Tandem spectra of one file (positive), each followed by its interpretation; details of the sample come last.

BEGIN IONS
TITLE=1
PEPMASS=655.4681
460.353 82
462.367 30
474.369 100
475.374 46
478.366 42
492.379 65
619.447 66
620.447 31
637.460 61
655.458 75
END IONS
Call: Mass differences fit 2 H2O to 619.447. Formula candidates: C39H63N2O6+ (score 0.37, explains 81%). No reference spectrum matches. RT = 6.4 min

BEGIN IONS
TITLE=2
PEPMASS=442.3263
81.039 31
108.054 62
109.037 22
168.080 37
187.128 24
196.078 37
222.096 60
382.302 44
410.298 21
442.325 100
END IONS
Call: Mass differences fit CH4O to 410.298. No formula scored well. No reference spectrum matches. RT = 6.5 min

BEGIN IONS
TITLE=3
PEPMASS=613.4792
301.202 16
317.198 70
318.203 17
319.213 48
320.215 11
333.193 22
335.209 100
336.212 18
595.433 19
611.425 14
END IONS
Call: Formula candidates: C34H65N2O7+ (score 0.13, explains 73%). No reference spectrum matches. RT = 6.5 min

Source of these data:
Organism listed for the study: Several mushrooms species
Instrument: impact HD
Study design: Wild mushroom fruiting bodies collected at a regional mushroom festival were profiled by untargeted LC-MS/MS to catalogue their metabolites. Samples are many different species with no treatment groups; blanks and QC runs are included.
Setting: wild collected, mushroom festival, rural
Material: mushroom fruiting body tissue
Extract: methanol
Dataset: Mount Pisgah Mushrooms 2019 Samples
